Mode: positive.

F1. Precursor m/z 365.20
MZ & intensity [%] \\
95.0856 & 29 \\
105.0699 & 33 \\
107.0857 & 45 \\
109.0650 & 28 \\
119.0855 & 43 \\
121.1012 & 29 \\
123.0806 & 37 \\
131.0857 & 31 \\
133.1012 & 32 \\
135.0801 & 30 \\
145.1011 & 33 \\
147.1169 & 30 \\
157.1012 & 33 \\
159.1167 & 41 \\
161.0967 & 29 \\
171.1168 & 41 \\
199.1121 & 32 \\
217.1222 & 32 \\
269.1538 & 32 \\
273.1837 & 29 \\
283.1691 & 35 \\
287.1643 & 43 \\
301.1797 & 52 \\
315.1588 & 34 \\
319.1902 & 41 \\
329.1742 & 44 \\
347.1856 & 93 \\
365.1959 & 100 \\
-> Likely calcium adduct ion: CaC16H36NO3Cl+. A better scan would help confirm this. Confidence 0.69. Retention time: 8.1 min.

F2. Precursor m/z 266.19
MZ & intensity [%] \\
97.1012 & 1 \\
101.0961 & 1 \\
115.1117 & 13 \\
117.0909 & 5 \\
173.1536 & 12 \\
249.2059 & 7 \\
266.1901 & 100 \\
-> Small ions: 173.1536 C10H21O2+, 117.0909 C6H13O2+, 115.1117 C7H15O+. Formula: undetermined. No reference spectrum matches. Retention time: 8.1 min.

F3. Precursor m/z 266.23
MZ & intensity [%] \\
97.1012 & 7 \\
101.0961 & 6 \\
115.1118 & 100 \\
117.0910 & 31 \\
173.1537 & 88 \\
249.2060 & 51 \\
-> Formula: undetermined. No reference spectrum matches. Retention time: 8.1 min.

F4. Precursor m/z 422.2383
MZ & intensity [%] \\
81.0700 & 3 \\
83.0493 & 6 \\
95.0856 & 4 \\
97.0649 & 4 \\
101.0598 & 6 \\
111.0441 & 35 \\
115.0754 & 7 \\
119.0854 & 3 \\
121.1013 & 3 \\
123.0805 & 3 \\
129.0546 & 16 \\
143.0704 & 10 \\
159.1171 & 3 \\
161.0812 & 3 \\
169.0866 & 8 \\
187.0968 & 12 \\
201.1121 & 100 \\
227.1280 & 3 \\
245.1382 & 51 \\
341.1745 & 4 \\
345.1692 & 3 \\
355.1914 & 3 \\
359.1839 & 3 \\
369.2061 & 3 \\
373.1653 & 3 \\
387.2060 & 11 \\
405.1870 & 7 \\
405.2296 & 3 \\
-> Small ions: 143.0704 C7H11O3+, 129.0546 C6H9O3+, 115.0754 C6H11O2+, 111.0441 C6H7O2+, 101.0598 C5H9O2+, 83.0493 C5H7O+. Formula: undetermined. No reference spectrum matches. Retention time: 8.1 min.

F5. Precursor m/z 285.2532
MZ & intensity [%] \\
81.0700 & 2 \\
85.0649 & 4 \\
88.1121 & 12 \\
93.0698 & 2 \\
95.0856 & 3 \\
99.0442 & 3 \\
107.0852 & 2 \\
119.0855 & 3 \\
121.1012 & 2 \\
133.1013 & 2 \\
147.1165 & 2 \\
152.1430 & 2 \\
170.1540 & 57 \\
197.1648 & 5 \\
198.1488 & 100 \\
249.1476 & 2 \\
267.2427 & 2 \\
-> Small ions: 170.1540 C10H20NO+, 88.1121 C5H14N+. Formula: undetermined. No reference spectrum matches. Retention time: 8.1 min.

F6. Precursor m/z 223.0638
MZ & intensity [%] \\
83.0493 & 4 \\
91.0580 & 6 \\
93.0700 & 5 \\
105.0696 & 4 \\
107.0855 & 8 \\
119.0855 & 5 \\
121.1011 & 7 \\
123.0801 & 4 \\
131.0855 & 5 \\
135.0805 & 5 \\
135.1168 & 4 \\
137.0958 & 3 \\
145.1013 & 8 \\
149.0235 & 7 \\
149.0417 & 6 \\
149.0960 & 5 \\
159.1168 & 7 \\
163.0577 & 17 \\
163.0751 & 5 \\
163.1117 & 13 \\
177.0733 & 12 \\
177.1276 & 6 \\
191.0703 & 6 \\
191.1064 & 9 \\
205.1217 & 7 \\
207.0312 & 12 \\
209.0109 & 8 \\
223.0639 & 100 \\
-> Small ions: 135.0805 C9H11O+, 131.0855 C10H11+, 119.0855 C9H11+, 107.0855 C8H11+, 105.0696 C8H9+, 93.0700 C7H9+, 83.0493 C5H7O+. Formula: undetermined. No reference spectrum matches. Retention time: 8.2 min.

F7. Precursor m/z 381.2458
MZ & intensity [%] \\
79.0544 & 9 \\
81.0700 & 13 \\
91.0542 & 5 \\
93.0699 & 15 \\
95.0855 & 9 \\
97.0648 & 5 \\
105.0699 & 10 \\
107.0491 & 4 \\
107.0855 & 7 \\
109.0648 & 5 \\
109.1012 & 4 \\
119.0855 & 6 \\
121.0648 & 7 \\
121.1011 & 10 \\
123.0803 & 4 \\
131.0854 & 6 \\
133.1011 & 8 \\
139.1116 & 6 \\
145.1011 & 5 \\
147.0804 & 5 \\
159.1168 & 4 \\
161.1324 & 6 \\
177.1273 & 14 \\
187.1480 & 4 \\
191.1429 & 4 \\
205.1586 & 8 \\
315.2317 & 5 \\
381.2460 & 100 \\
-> Small ions: 133.1011 C10H13+, 121.1011 C9H13+, 107.0855 C8H11+, 105.0699 C8H9+, 95.0855 C7H11+, 93.0699 C7H9+, 81.0700 C6H9+, 79.0544 C6H7+. Formula: undetermined. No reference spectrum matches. Retention time: 8.2 min.

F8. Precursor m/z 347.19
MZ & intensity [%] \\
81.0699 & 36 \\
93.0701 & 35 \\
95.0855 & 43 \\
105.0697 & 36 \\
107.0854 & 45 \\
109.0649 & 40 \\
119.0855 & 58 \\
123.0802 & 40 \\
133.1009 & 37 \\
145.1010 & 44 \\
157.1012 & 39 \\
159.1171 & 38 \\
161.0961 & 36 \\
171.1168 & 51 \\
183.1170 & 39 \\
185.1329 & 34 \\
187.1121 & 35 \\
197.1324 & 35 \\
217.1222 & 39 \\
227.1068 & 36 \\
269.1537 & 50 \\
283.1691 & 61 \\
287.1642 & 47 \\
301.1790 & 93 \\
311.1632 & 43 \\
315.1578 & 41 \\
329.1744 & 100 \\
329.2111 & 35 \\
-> Likely calcium adduct ion: CaC16H34NO2Cl+. Confidence 0.64. Retention time: 8.3 min.

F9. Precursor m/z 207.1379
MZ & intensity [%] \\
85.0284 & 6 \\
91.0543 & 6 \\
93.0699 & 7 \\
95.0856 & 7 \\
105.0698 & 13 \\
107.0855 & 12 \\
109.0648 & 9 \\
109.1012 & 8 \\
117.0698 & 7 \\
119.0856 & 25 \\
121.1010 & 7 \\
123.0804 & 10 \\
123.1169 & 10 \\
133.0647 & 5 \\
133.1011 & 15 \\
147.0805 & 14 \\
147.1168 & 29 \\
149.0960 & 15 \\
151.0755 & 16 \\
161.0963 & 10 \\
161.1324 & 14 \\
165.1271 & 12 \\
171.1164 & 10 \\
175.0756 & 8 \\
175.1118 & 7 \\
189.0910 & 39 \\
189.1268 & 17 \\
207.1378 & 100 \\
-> Small ions: 161.1324 C12H17+, 151.0755 C9H11O2+, 149.0960 C10H13O+, 147.1168 C11H15+, 133.1011 C10H13+, 119.0856 C9H11+, 107.0855 C8H11+, 105.0698 C8H9+. Formula: undetermined. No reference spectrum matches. Retention time: 8.4 min.

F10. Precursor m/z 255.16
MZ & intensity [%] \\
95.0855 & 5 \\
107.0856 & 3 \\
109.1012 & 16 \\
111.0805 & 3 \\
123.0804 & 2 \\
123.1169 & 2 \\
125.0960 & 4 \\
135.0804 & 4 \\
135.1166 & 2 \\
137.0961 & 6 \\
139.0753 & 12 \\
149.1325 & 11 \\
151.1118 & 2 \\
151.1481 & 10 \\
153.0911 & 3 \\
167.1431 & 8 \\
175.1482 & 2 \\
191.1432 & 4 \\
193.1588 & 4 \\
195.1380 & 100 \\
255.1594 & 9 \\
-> Small ions: 167.1431 C11H19O+, 151.1481 C11H19+, 149.1325 C11H17+, 137.0961 C9H13O+, 109.1012 C8H13+. Formula: undetermined. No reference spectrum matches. Retention time: 8.4 min.

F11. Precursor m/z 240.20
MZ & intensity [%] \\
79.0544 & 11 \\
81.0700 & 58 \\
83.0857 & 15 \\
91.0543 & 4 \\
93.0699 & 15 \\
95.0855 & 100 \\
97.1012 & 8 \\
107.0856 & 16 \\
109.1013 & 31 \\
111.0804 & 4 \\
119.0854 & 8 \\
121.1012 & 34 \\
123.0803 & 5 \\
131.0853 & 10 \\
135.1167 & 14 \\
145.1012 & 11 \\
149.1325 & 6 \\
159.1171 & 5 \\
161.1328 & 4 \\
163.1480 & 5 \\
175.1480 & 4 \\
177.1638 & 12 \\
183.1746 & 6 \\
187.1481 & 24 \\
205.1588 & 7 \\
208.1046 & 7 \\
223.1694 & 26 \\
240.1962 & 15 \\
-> Formula: undetermined. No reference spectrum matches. Retention time: 8.5 min.

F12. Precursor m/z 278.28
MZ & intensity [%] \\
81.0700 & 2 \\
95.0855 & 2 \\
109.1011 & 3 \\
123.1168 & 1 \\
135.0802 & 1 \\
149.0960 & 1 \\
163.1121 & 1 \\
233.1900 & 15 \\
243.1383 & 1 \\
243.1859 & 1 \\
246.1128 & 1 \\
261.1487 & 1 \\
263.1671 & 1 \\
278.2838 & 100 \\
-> Formula: undetermined. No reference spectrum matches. Retention time: 8.5 min.

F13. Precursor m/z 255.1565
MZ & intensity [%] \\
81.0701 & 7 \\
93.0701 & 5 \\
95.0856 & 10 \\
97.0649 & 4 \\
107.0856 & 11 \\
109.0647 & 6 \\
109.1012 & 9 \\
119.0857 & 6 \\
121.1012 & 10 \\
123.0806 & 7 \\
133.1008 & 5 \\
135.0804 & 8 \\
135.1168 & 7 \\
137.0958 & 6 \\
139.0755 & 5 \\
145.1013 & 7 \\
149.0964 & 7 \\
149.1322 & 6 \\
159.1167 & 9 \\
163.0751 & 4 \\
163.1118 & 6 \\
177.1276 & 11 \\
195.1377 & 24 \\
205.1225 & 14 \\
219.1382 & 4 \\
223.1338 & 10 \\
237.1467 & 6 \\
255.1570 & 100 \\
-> Formula: undetermined. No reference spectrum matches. Retention time: 8.6 min.

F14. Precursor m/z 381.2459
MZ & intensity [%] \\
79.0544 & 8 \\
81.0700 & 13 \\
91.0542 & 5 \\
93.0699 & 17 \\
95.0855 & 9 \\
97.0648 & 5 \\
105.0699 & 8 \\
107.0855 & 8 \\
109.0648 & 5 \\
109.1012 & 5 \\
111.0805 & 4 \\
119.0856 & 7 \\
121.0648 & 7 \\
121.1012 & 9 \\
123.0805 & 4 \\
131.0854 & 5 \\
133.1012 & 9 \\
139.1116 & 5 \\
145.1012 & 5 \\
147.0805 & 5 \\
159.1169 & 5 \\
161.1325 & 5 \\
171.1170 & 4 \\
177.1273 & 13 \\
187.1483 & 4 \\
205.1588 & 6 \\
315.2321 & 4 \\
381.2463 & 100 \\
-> Small ions: 133.1012 C10H13+, 121.1012 C9H13+, 107.0855 C8H11+, 105.0699 C8H9+, 95.0855 C7H11+, 93.0699 C7H9+, 81.0700 C6H9+, 79.0544 C6H7+. Formula: undetermined. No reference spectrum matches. Retention time: 8.6 min.

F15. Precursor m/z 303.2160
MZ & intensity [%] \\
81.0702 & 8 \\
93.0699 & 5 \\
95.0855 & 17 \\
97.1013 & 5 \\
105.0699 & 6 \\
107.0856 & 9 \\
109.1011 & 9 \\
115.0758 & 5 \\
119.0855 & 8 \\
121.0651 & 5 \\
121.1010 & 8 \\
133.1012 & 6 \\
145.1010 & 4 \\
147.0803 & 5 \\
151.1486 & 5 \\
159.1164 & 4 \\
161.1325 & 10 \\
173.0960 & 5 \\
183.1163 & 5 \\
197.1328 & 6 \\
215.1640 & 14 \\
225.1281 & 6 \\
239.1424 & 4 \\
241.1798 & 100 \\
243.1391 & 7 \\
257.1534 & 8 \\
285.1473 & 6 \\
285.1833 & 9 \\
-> Small ions: 161.1325 C12H17+, 133.1012 C10H13+, 119.0855 C9H11+, 109.1011 C8H13+, 107.0856 C8H11+, 105.0699 C8H9+, 95.0855 C7H11+, 81.0702 C6H9+. Formula: undetermined. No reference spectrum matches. Retention time: 8.6 min.

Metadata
Source given for the study: environmental samples
Acquired on: Q Exactive
This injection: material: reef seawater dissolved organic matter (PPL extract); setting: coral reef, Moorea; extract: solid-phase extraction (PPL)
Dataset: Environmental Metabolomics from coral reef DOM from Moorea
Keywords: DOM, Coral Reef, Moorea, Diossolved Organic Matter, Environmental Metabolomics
